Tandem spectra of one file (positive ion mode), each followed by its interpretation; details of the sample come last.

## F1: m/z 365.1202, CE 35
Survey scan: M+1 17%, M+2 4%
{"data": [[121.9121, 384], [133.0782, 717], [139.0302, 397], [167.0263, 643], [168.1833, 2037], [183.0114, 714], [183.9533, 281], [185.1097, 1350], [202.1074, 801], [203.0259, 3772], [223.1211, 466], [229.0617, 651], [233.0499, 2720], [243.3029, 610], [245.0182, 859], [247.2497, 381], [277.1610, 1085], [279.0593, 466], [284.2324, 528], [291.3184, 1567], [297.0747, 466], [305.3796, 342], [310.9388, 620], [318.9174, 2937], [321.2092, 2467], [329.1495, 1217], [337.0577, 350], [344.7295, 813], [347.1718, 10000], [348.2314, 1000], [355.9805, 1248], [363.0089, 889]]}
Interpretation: Tentative composition C16H22NaO8+. Much of the strong signal is not assigned to this ion. Retention time: 30.9 min.

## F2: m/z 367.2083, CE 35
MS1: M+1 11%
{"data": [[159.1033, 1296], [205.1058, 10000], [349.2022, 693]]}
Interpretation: No confident formula. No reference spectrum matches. Retention time: 31.2 min.

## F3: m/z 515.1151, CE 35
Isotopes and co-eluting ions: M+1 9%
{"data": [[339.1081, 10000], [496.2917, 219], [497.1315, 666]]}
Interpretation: Tentative formulas, best first: C23H24NaO12+ (score 0.70, explains 63%). If right, neutral C23H24O12, [M+Na]+. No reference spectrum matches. Retention time: 31.3 min.

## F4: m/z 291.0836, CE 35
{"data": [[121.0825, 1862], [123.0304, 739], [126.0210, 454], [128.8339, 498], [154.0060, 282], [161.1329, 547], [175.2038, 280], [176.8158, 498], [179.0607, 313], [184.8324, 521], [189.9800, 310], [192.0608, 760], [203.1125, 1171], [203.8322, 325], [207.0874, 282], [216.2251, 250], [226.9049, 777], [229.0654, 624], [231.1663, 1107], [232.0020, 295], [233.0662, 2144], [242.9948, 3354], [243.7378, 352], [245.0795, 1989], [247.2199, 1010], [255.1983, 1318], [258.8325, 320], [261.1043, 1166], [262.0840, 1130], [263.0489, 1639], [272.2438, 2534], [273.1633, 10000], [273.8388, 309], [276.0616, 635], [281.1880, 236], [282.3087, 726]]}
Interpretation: Precursor loses CH2O2 to 245.0795. No confident formula. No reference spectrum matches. Retention time: 33.1 min.

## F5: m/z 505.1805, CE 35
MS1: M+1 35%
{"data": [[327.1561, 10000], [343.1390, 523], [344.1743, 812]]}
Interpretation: No confident formula. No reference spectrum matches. Retention time: 33.7 min.

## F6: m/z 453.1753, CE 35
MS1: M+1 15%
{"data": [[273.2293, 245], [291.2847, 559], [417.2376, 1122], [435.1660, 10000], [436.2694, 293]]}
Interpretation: Precursor loses H2O to 435.1660. Tentative formulas, best first: C22H29O10+ (score 0.86, explains 53%). If right, neutral C22H28O10, [M+H]+. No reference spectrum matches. Retention time: 34.3 min.

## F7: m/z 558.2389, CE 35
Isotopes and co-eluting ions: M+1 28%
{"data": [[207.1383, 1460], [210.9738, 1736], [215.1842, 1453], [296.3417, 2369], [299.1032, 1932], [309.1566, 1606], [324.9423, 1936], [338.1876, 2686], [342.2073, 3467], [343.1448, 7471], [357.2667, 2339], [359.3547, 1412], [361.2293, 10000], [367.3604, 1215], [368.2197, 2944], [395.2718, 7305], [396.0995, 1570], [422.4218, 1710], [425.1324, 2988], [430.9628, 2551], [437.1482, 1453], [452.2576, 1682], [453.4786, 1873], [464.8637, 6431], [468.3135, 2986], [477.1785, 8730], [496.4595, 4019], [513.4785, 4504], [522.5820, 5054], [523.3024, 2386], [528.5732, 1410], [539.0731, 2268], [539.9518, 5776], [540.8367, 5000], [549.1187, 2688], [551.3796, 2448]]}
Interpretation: Tentative formulas, best first: C26H42NO8P2+ (score 0.11, explains 44%). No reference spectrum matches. Retention time: 36.0 min.

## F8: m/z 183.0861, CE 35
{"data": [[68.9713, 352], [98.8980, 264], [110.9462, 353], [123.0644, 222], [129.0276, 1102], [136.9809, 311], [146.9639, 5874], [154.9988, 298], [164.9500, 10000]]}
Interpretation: Tentative composition C6H15O6+. A better scan would help confirm this. Much of the strong signal is not assigned to this ion. Retention time: 36.9 min.

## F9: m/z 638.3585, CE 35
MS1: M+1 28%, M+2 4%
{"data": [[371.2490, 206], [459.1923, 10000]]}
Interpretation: Tentative formulas, best first: C39H48N3O5+ (score 0.15, explains 86%). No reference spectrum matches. Retention time: 37.4 min.

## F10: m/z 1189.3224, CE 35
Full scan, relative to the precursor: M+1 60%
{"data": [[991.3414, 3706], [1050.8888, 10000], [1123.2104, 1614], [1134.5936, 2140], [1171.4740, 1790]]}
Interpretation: Tentative composition C54H61O30+. Much of the strong signal is not assigned to this ion. Retention time: 37.5 min.

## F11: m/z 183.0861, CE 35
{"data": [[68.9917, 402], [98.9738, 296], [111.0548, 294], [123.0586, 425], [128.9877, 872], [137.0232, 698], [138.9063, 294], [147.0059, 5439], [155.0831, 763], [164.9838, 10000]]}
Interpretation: Tentative composition C6H15O6+. Much of the strong signal is not assigned to this ion. The spectrum may be mixed. Retention time: 37.5 min.

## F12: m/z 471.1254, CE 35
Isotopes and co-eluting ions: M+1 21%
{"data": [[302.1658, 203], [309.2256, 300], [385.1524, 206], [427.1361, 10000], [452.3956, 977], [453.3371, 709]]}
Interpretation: Tentative composition C22H24NaO10+. Estimated probability 0.51. Retention time: 37.6 min.
Annotated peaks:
  427.1361 = C21H24NaO8+ (loss of CO2)

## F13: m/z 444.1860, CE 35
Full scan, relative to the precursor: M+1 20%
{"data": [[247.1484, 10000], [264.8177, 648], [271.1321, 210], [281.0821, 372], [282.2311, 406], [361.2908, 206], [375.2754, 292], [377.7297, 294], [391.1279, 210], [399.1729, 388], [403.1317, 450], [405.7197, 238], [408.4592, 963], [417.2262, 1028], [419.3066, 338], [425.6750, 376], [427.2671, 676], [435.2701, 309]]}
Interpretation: Tentative formulas, best first: C20H30NO10+ (score 0.24, explains 32%). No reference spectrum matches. Retention time: 37.6 min.

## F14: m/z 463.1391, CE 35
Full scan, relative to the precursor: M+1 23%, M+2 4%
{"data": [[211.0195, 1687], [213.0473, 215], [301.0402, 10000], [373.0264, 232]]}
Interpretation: No confident formula. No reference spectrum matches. Retention time: 39.2 min.

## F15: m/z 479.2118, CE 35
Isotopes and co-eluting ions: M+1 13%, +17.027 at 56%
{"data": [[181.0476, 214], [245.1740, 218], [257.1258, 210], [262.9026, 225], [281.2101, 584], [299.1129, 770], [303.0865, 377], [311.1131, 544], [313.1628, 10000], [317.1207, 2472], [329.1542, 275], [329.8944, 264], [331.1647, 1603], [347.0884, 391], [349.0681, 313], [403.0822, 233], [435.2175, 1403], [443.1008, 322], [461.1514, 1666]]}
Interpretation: No confident formula. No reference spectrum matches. Retention time: 39.8 min.

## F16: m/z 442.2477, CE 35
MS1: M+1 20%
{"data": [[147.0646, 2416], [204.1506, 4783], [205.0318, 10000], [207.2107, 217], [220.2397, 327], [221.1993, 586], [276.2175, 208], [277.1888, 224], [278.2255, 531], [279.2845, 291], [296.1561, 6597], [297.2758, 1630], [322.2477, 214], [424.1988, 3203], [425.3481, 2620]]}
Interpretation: No confident formula. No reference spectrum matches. Retention time: 40.7 min.

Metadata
Listed for the study as a whole: Petroselinum crispum, blank sample
Mass spectrometer: LTQ-FT (Thermo Fisher Scientific)
This injection: cultivar: Paramount; tissue: shoot; treatment: greenhouse grown, 15N labeled; organism: Petroselinum crispum
Data set: LC-MS analysis of parsley
